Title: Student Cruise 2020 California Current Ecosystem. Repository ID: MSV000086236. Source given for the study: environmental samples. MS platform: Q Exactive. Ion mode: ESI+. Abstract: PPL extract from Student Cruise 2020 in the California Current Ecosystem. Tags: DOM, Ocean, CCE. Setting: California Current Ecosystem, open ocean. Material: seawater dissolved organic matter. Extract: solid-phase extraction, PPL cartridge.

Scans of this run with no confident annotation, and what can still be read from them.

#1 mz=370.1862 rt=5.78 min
[171.1170,14] [C13H15+],
[187.1119,16] [C13H15O+],
[229.1226,25] [C15H17O2+],
[243.1385,20] [C16H19O2+],
[247.1330,18] [C15H19O3+],
[257.1171,19] [C16H17O3+],
[271.1328,21] [C17H19O3+],
[275.1278,30] [C16H19O4+],
[289.1432,44],
[293.1382,22] [C16H21O5+],
[303.1223,22],
[307.1533,42],
[317.1379,47],
[317.1745,21],
[321.1331,22],
[335.1485,100],
[335.1852,23],
[353.1594,85] [C18H25O7+]
Interpretation: Ion C18H28NO7+, likely [M+NH4]+ of C18H24O7; structure open.

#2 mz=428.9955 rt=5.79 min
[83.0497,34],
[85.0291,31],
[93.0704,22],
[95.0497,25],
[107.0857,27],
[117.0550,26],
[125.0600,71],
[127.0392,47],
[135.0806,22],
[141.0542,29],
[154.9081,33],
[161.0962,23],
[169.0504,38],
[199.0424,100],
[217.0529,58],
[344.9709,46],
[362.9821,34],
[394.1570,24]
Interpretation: Small ions: 169.0504 C8H9O4+, 161.0962 C11H13O+, 135.0806 C9H11O+, 127.0392 C6H7O3+, 125.0600 C7H9O2+, 117.0550 C5H9O3+, 107.0857 C8H11+, 95.0497 C6H7O+, 93.0704 C7H9+, 85.0291 C4H5O2+, 83.0497 C5H7O+.

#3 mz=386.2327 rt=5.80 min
[190.1592,22] [C13H20N+],
[212.1433,13] [C15H18N+],
[226.1592,7] [C16H20N+],
[245.1172,5] [C15H17O3+],
[259.1341,4] [C16H19O3+],
[287.1644,4] [C18H23O3+],
[291.1231,4],
[305.1384,8],
[319.1175,4],
[323.1490,7],
[333.1335,6],
[333.1698,8],
[337.1280,6],
[351.1433,14],
[351.1806,9],
[368.2209,6],
[369.1523,11],
[386.2326,100] [C23H32NO4+ (precursor)]
Interpretation: Best ion formula, uncertain: C23H32NO4+.

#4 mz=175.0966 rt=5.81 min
[83.0498,24] [C5H7O+],
[97.0653,15] [C6H9O+],
[111.0445,82] [C6H7O2+],
[115.0757,100] [C6H11O2+],
[129.0548,61] [C6H9O3+],
[143.0704,28] [C7H11O3+],
[161.0809,21] [C7H13O4+]
Interpretation: [M+H]+ of C8H14O4, probably Dimethyl adipate, COC(=O)CCCCC(=O)OC.
Structure candidates for C8H14O4 [M+H]+, most likely first: Dimethyl adipate, COC(=O)CCCCC(=O)OC (0.75); something else (0.25)

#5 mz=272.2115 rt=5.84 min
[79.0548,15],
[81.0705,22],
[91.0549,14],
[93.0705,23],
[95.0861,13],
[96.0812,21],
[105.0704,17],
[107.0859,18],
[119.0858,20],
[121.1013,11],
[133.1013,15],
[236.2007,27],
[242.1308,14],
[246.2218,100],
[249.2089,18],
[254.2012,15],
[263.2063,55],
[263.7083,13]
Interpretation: Losses from the precursor: H2O to 254.2012. Small ions: 121.1013 C9H13+, 119.0858 C9H11+, 107.0859 C8H11+, 105.0704 C8H9+, 96.0812 C6H10N+, 95.0861 C7H11+, 93.0705 C7H9+, 91.0549 C7H7+, 81.0705 C6H9+, 79.0548 C6H7+.

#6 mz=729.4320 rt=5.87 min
[81.0492,5],
[91.0547,3] [C7H7+],
[95.0500,3] [C6H7O+],
[107.0859,8] [C8H11+],
[124.1123,66] [C8H14N+],
[135.0806,66] [C9H11O+],
[148.1125,4] [C10H14N+],
[150.1279,33] [C10H16N+],
[162.1279,13] [C11H16N+],
[163.1354,6],
[176.1440,5] [C12H18N+],
[216.1745,3] [C15H22N+],
[230.1903,6] [C16H24N+],
[258.1853,26] [C17H24NO+],
[276.1960,34] [C17H26NO2+],
[497.3381,3] [C30H45N2O4+],
[711.4233,9] [C40H59N2O9+],
[729.4327,100] [C40H61N2O10+ (precursor)]
Interpretation: Best ion formula, uncertain: C40H61N2O10+.

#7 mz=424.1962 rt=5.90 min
[255.1378,19] [C17H19O2+],
[283.1329,20] [C18H19O3+],
[297.1487,20] [C19H21O3+],
[301.1436,19] [C18H21O4+],
[315.1596,20] [C19H23O4+],
[325.1431,22],
[325.1799,18],
[329.1383,30] [C19H21O5+],
[343.1537,44],
[343.1914,20],
[361.1648,38] [C20H25O6+],
[371.1483,39],
[371.1866,32],
[375.1421,30],
[389.1593,100],
[389.1977,34],
[407.1682,90],
[424.1912,20]
Interpretation: Ion C21H30NO8+, likely [M+NH4]+ of C21H26O8; structure open.

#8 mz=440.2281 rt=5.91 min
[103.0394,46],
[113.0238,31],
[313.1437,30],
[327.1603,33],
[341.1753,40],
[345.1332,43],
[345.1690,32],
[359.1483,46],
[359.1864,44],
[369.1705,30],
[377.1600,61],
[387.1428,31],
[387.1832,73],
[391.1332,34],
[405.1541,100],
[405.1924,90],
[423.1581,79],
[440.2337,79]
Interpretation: Losses from the precursor: H2O + NH3 to 405.1924. Small ions: 113.0238 C5H5O3+, 103.0394 C4H7O3+.

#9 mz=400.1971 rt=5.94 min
[117.0913,26] [C6H13O2+],
[159.1160,22],
[217.1218,23],
[259.1336,25] [C16H19O3+],
[273.1488,21] [C17H21O3+],
[287.1285,30] [C17H19O4+],
[301.1440,30] [C18H21O4+],
[305.1387,36] [C17H21O5+],
[319.1544,47] [C18H23O5+],
[323.1496,24] [C17H23O6+],
[333.1334,34] [C18H21O6+],
[337.1648,40] [C18H25O6+],
[347.1490,51] [C19H23O6+],
[347.1861,29],
[351.1442,32] [C18H23O7+],
[365.1593,100],
[365.1974,25],
[383.1699,58] [C19H27O8+]
Interpretation: Ion C19H30NO8+, likely [M+NH4]+ of C19H26O8; structure open.

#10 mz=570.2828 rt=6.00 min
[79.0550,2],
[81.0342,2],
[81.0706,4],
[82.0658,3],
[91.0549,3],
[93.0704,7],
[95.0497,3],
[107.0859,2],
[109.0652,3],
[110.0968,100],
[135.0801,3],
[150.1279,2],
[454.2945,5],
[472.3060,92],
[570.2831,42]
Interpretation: Formula candidates: C28H45NO9P+ 0.74. If right, neutral C28H44NO9P, [M+H]+. If C28H45NO9P+: assigned ions: 472.3060 C28H42NO5+, 110.0968 C7H12N+, 93.0704 C7H9+.

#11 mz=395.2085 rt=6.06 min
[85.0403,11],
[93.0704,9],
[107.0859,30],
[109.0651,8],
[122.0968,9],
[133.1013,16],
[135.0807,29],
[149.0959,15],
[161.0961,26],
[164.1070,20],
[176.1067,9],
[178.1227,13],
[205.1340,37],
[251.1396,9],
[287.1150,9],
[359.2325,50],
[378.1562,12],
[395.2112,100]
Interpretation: Losses from the precursor: HCl to 359.2325. Small ions: 164.1070 C10H14NO+, 161.0961 C11H13O+, 135.0807 C9H11O+, 122.0968 C8H12N+, 109.0651 C7H9O+, 107.0859 C8H11+, 93.0704 C7H9+, 85.0403 C3H5N2O+.

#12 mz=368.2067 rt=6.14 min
[155.0703,9] [C8H11O3+],
[157.1223,12] [C9H17O2+],
[227.1428,8] [C16H19O+],
[243.1383,9] [C16H19O2+],
[269.1534,15] [C18H21O2+],
[273.1485,9] [C17H21O3+],
[287.1283,9] [C17H19O4+],
[287.1640,31] [C18H23O3+],
[291.1590,8] [C17H23O4+],
[305.1381,15],
[305.1747,13] [C18H25O4+],
[315.1589,88] [C19H23O4+],
[319.1541,13] [C18H23O5+],
[333.1331,20],
[333.1695,100],
[351.1428,25],
[351.1803,30] [C19H27O6+],
[368.2078,9] [C19H30NO6+ (precursor)]
Interpretation: Ion C19H30NO6+, likely [M+NH4]+ of C19H26O6; structure open.

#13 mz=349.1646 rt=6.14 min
[105.0704,22] [C8H9+],
[107.0858,19] [C8H11+],
[119.0859,16] [C9H11+],
[145.1011,19] [C11H13+],
[157.1014,21] [C12H13+],
[171.1172,17] [C13H15+],
[197.1326,17] [C15H17+],
[225.1275,16] [C16H17O+],
[243.1382,25] [C16H19O2+],
[271.1335,24] [C17H19O3+],
[285.1495,30] [C18H21O3+],
[289.1463,18],
[303.1593,28] [C18H23O4+],
[313.1436,22] [C19H21O4+],
[317.1477,29],
[331.1550,43] [C19H23O5+],
[331.1916,20],
[349.1660,100] [C19H25O6+ (precursor)]
Interpretation: Ion C19H25O6+, likely [M+H]+ of C19H24O6; structure open.

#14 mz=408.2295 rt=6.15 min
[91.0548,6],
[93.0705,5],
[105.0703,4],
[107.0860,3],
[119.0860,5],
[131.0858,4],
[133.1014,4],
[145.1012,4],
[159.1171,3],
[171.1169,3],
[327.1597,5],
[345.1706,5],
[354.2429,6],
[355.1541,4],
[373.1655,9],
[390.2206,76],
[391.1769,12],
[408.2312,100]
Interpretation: Formula candidates: C23H35ClNO3+ 0.24; C22H35NO4P+ 0.16. Losses from the precursor: H2O to 390.2206. Small ions: 145.1012 C11H13+, 119.0860 C9H11+, 105.0703 C8H9+, 93.0705 C7H9+, 91.0548 C7H7+.

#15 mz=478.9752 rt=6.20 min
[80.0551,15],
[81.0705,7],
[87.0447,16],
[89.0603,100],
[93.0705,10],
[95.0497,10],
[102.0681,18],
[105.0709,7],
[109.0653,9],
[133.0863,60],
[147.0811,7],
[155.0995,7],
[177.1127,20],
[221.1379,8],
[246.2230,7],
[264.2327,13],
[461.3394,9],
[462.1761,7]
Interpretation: Small ions: 109.0653 C7H9O+, 95.0497 C6H7O+, 93.0705 C7H9+, 89.0603 C4H9O2+, 87.0447 C4H7O2+, 81.0705 C6H9+.

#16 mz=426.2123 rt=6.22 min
[271.1345,20],
[285.1499,27] [C18H21O3+],
[299.1660,24] [C19H23O3+],
[303.1607,20] [C18H23O4+],
[313.1453,32] [C19H21O4+],
[317.1400,24] [C18H21O5+],
[327.1605,28] [C20H23O4+],
[331.1560,37],
[341.1407,19],
[345.1718,40],
[349.1672,22],
[359.1496,38] [C20H23O6+],
[363.1826,35],
[373.1664,60] [C21H25O6+],
[377.1620,38],
[391.1372,28],
[391.1777,100],
[409.1912,65]
Interpretation: Ion C21H32NO8+, likely [M+NH4]+ of C21H28O8; structure open.

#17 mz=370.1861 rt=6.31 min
[135.0807,20] [C9H11O+],
[187.1116,20] [C13H15O+],
[229.1226,28] [C15H17O2+],
[243.1382,24] [C16H19O2+],
[247.1331,26] [C15H19O3+],
[257.1179,26] [C16H17O3+],
[275.1282,33] [C16H19O4+],
[275.1641,23] [C17H23O3+],
[289.1439,45] [C17H21O4+],
[293.1387,27] [C16H21O5+],
[303.1229,26] [C17H19O5+],
[307.1544,48] [C17H23O5+],
[317.1386,44] [C18H21O5+],
[317.1751,30],
[321.1334,49] [C17H21O6+],
[335.1487,100],
[335.1853,31],
[353.1591,89]
Interpretation: Ion C18H28NO7+, likely [M+NH4]+ of C18H24O7; structure open.

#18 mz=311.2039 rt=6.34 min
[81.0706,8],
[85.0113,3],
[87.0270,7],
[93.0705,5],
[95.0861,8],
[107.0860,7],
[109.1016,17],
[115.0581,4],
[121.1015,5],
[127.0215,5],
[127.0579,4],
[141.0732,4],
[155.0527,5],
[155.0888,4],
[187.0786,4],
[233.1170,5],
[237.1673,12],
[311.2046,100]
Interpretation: Formula candidates: C18H31O2S+ 0.81. If C18H31O2S+: fragment formulas: 237.1673 C15H25S+, 187.0786 C9H15O2S+, 155.0888 C9H15S+, 155.0527 C8H11OS+, 141.0732 C8H13S+, 127.0579 C7H11S+, 127.0215 C6H7OS+, 121.1015 C9H13+, 115.0581 C6H11S+, 109.1016 C8H13+, 107.0860 C8H11+, 95.0861 C7H11+, 93.0705 C7H9+, 87.0270 C4H7S+, 85.0113 C4H5S+, 81.0706 C6H9+.

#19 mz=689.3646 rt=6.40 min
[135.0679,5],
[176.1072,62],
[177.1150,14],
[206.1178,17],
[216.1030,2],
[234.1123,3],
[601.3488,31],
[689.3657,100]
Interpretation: Formula candidates: C36H53N2O11+ 0.17.

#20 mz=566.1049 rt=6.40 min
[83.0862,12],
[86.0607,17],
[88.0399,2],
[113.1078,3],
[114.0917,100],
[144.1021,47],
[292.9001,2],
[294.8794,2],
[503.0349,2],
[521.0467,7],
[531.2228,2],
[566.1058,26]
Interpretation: Small ions: 144.1021 C7H14NO2+, 114.0917 C6H12NO+, 86.0607 C4H8NO+, 83.0862 C6H11+.

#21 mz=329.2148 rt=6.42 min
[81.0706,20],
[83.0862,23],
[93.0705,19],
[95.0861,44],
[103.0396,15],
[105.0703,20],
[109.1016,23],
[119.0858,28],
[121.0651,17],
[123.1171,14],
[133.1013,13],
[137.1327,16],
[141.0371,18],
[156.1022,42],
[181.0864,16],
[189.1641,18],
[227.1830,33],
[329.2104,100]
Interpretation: Small ions: 137.1327 C10H17+, 123.1171 C9H15+, 121.0651 C8H9O+, 119.0858 C9H11+, 109.1016 C8H13+, 105.0703 C8H9+, 103.0396 C4H7O3+, 95.0861 C7H11+, 93.0705 C7H9+, 83.0862 C6H11+, 81.0706 C6H9+.

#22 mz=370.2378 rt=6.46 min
[186.1276,4] [C13H16N+],
[198.1279,9] [C14H16N+],
[212.1436,4] [C15H18N+],
[225.1507,6],
[226.1593,10] [C16H20N+],
[228.1745,3] [C16H22N+],
[238.1592,4] [C17H20N+],
[240.1748,30] [C17H22N+],
[275.1278,3],
[289.1435,5],
[307.1539,4],
[317.1382,4],
[321.1346,4],
[335.1487,10],
[335.1856,3],
[352.2273,10] [C23H30NO2+],
[353.1612,7],
[370.2379,100] [C23H32NO3+ (precursor)]
Interpretation: Ion C23H32NO3+, likely [M+H]+ of C23H31NO3; structure open.

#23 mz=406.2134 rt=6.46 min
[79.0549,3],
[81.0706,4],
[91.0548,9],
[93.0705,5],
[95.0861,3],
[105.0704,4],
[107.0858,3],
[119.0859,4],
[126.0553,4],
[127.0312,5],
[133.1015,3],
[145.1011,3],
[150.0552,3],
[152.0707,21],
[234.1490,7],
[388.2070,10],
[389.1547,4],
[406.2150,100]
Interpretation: Small ions: 152.0707 C8H10NO2+, 145.1011 C11H13+, 126.0553 C6H8NO2+, 119.0859 C9H11+, 107.0858 C8H11+, 105.0704 C8H9+, 95.0861 C7H11+, 93.0705 C7H9+, 91.0548 C7H7+, 81.0706 C6H9+.

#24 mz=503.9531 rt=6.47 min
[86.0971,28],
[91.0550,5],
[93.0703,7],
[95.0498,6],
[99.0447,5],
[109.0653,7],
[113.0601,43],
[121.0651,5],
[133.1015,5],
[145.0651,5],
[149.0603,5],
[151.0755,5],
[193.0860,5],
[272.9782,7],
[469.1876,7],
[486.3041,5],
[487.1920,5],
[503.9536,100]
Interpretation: Small ions: 121.0651 C8H9O+, 113.0601 C6H9O2+, 109.0653 C7H9O+, 99.0447 C5H7O2+, 95.0498 C6H7O+, 93.0703 C7H9+, 86.0971 C5H12N+.

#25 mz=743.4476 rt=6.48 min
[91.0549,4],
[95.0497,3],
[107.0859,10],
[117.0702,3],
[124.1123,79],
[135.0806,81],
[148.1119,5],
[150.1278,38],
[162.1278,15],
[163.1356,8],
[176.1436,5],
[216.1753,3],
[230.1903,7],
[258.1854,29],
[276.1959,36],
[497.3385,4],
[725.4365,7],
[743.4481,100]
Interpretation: Formula candidates: C41H63N2O10+ 0.62. If right, neutral C41H62N2O10, [M+H]+. If C41H63N2O10+: main product ions: 497.3385 C30H45N2O4+, 276.1959 C17H26NO2+, 258.1854 C17H24NO+, 230.1903 C16H24N+, 176.1436 C12H18N+, 162.1278 C11H16N+, 150.1278 C10H16N+, 148.1119 C10H14N+, 135.0806 C9H11O+, 124.1123 C8H14N+, 107.0859 C8H11+, 91.0549 C7H7+.
